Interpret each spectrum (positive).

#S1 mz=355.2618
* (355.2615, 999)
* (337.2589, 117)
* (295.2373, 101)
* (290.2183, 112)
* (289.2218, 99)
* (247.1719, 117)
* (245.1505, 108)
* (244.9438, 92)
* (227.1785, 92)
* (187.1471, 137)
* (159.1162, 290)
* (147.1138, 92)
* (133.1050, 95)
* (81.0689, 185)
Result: The ion is C24H35O2+. It comes off at 6.5 min.

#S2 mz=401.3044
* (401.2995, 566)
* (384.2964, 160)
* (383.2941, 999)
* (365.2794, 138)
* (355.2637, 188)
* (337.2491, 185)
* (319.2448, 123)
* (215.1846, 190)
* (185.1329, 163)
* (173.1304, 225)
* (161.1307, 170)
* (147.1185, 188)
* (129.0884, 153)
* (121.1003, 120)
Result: Precursor loses H2O to 383.2941, C2H6O to 355.2637. Fragments with one fitting formula: 121.1003 C9H13+. It comes off at 6.6 min.

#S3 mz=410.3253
* (410.3262, 88) C24H44NO4+ (precursor)
* (376.2933, 64)
* (375.2888, 104) C24H39O3+ (H2O + NH3 lost)
* (359.2828, 40)
* (358.2795, 202)
* (357.2768, 999) C24H37O2+ (2 H2O + NH3 lost)
* (339.2641, 54)
* (215.1776, 57) C16H23+
* (201.1619, 36)
* (189.1609, 34)
* (161.1344, 40)
* (149.1332, 34)
* (147.1136, 45)
* (135.1188, 38)
Result: Likely ChenoDeoxyCholic acid, CC(CCC(=O)O)C1CCC2C3C(O)CC4CC(O)CCC4(C)C3CCC12C or a close isomer (C24H40O4, [M+NH4]+). Likely class: Steroids and steroid derivatives. A better scan would help confirm this. (p = 0.79). It comes off at 6.7 min.
Structure candidates for C24H40O4 [M+NH4]+, most likely first: Deoxycholic acid, CC(CCC(=O)O)C1CCC2C3CCC4CC(O)CCC4(C)C3CC(O)C12C, p=0.30; ChenoDeoxyCholic acid, CC(CCC(=O)O)C1CCC2C3C(O)CC4CC(O)CCC4(C)C3CCC12C, p=0.08; Hyodeoxycholic acid, CC(CCC(=O)O)C1CCC2C3CC(O)C4CC(O)CCC4(C)C3CCC12C, p=0.08; CC(CCC(=O)O)C1CCC2C3CCC4CC(O)CCC4(C)C3C(O)CC12C, p=0.04; something else, p=0.50

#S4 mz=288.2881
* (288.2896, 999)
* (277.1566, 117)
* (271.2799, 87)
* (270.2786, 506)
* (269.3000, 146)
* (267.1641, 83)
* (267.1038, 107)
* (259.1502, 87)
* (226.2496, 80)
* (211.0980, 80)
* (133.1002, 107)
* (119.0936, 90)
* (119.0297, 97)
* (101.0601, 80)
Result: C17H38NO2+; most likely C17H37NO2 as [M+H]+. No structure assigned. It comes off at 6.5 min.

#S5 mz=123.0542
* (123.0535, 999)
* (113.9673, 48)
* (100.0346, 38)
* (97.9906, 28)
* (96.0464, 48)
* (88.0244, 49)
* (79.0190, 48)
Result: Tentative composition C6H7N2O+. A better scan would help confirm this. It comes off at 6.7 min.

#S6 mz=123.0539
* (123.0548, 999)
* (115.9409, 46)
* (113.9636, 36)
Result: Tentative composition C6H7N2O+. It comes off at 6.6 min.

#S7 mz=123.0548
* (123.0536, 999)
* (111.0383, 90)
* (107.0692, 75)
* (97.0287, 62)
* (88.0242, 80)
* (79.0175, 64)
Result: C6H7N2O+; most likely C6H6N2O as [M+H]+. No structure assigned. It comes off at 6.5 min.

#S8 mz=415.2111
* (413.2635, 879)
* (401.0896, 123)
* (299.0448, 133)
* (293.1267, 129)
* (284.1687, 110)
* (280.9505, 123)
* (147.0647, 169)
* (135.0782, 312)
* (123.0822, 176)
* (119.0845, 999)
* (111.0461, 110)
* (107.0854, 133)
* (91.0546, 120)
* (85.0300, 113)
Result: Tentative composition C24H31O6+. Much of the strong signal is not assigned to this ion. It comes off at 6.5 min.

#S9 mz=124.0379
* (124.0392, 999) C6H6NO2+ (precursor)
* (107.0727, 35)
* (97.9885, 59)
* (88.0223, 49)
* (80.0483, 145) C5H6N+ (CO2 lost)
Result: C6H6NO2+; most likely C6H5NO2 as [M+H]+. No structure assigned. A better scan would help confirm this. (p = 0.70). It comes off at 6.4 min.
Structure candidates for C6H5NO2 [M+H]+, most likely first: nicotinic acid, O=C(O)c1cccnc1, p=0.39; Isonicotinic acid, O=C(O)c1ccncc1, p=0.05; Picolinic acid, O=C(O)c1ccccn1, p=0.04; something else, p=0.52

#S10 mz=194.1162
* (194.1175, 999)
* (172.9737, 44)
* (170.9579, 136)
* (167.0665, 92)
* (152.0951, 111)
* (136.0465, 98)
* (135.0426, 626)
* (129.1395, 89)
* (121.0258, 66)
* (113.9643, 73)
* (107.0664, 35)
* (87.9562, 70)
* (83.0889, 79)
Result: Tentative composition C11H16NO2+. It comes off at 6.5 min.

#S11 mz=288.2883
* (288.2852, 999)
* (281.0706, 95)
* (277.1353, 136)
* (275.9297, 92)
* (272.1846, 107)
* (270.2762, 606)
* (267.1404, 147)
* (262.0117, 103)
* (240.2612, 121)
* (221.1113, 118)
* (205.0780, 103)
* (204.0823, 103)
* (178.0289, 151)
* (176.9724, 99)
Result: Formula candidates: C17H38NO2+ (16% of fragment height). Precursor loses H2O to 270.2762. It comes off at 6.5 min.

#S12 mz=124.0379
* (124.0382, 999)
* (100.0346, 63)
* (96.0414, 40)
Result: Tentative composition C6H6NO2+. A better scan would help confirm this. It comes off at 6.7 min.

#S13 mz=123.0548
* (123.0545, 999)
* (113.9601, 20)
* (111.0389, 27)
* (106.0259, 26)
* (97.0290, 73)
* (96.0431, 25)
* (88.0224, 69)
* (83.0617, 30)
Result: C6H7N2O+; most likely C6H6N2O as [M+H]+. No structure assigned. It comes off at 6.7 min.

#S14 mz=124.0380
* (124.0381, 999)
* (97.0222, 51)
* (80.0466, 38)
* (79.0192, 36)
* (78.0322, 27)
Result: The ion is C6H6NO2+. A better scan would help confirm this. It comes off at 6.4 min.

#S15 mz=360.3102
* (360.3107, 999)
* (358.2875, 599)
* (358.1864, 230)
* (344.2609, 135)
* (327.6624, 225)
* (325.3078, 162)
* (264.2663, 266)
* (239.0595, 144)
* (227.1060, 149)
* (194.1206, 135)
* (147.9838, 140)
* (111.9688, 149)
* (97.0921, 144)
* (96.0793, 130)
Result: Tentative composition C20H42NO4+. A better scan would help confirm this. Much of the strong signal is not assigned to this ion. It comes off at 7.0 min.

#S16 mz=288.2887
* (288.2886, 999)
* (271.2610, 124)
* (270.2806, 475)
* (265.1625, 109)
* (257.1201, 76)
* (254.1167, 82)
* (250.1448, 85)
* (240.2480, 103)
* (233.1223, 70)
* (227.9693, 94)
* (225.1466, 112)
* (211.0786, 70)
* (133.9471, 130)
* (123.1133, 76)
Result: The ion is C17H38NO2+. It comes off at 6.6 min.

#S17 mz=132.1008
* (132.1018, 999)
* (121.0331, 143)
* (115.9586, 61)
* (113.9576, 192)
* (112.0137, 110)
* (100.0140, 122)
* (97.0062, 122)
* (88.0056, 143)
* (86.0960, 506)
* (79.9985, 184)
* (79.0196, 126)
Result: C6H14NO2+; most likely C6H13NO2 as [M+H]+. No structure assigned. It comes off at 6.9 min.

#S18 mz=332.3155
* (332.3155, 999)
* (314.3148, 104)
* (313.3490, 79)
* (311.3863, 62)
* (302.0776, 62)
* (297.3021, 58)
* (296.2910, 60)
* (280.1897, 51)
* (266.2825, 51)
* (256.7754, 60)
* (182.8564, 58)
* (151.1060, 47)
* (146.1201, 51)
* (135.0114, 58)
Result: Tentative composition C19H42NO3+. A better scan would help confirm this. It comes off at 7.0 min.

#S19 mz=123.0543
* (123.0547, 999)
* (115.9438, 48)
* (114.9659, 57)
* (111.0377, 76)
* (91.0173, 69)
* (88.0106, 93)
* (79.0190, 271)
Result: Tentative composition C6H7N2O+. A better scan would help confirm this. It comes off at 6.5 min.

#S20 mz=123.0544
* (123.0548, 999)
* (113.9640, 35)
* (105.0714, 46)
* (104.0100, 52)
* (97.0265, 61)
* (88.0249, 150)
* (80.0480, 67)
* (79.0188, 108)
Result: Tentative composition C6H7N2O+. A better scan would help confirm this. It comes off at 6.5 min.

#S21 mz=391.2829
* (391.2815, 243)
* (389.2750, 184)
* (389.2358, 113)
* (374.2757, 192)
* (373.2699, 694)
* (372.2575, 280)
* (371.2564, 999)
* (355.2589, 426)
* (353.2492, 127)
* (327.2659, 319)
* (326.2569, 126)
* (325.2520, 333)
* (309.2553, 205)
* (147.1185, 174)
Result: The ion is C24H39O4+. A better scan would help confirm this. It comes off at 6.4 min.

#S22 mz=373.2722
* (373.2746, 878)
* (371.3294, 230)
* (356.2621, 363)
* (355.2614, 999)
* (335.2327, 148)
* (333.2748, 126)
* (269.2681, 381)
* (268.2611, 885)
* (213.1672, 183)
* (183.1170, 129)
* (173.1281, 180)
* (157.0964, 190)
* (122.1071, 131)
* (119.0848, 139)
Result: The ion is C24H37O3+. Much of the strong signal is not assigned to this ion. It comes off at 6.5 min.

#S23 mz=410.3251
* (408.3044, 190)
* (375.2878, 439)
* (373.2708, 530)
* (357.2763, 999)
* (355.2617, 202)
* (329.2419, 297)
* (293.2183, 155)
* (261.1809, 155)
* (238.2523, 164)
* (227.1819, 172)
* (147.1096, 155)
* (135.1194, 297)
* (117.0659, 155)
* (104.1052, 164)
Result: Tentative composition C24H44NO4+. Much of the strong signal is not assigned to this ion. It comes off at 6.8 min.

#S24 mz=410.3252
* (410.3286, 91) C24H44NO4+ (precursor)
* (408.3099, 160)
* (375.2871, 128) C24H39O3+ (H2O + NH3 lost)
* (373.2731, 131)
* (358.2819, 235)
* (357.2781, 999) C24H37O2+ (2 H2O + NH3 lost)
* (356.2673, 44)
* (355.2614, 147)
* (337.2528, 49)
* (275.2010, 53)
* (161.1313, 41) C12H17+
* (147.1167, 54) C11H15+
* (135.1182, 46)
* (133.0996, 47) C10H13+
Result: Likely ChenoDeoxyCholic acid, CC(CCC(=O)O)C1CCC2C3C(O)CC4CC(O)CCC4(C)C3CCC12C or a close isomer (C24H40O4, [M+NH4]+). Likely class: Steroids and steroid derivatives. (p = 0.84). It comes off at 6.8 min.
Structure candidates for C24H40O4 [M+NH4]+, most likely first: Deoxycholic acid, CC(CCC(=O)O)C1CCC2C3CCC4CC(O)CCC4(C)C3CC(O)C12C, p=0.30; ChenoDeoxyCholic acid, CC(CCC(=O)O)C1CCC2C3C(O)CC4CC(O)CCC4(C)C3CCC12C, p=0.09; Hyodeoxycholic acid, CC(CCC(=O)O)C1CCC2C3CC(O)C4CC(O)CCC4(C)C3CCC12C, p=0.09; CC(CCC(=O)O)C1CCC2C3CCC4CC(O)CCC4(C)C3C(O)CC12C, p=0.05; something else, p=0.47

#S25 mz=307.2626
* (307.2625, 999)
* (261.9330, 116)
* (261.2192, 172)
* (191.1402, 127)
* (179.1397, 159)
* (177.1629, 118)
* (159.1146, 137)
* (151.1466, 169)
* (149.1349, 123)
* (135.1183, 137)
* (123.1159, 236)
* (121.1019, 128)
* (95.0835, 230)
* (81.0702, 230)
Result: A weak lead: FA 18:3 ethyl ester, C20H34O2, [M+H]+. It comes off at 7.0 min.

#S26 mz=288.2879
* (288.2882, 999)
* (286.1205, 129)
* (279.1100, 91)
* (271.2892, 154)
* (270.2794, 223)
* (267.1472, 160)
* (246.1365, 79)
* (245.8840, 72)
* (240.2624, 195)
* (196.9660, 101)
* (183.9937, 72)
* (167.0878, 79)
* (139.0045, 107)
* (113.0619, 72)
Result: Tentative composition C17H38NO2+. It comes off at 6.7 min.

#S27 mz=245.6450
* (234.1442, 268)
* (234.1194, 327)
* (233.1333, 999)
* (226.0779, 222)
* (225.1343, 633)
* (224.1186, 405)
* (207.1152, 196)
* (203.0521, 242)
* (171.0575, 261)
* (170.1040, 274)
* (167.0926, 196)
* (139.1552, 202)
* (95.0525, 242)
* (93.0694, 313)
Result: No confident match or formula. It comes off at 6.8 min.

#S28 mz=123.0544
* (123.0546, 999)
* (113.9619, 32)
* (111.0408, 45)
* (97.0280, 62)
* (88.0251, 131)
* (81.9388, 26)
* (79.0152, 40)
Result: Tentative composition C6H7N2O+. A better scan would help confirm this. It comes off at 6.4 min.

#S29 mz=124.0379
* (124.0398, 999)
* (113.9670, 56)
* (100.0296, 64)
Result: Tentative composition C6H6NO2+. A better scan would help confirm this. It comes off at 6.6 min.

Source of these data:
Species: Mus musculus
Acquired on: maXis
Preparation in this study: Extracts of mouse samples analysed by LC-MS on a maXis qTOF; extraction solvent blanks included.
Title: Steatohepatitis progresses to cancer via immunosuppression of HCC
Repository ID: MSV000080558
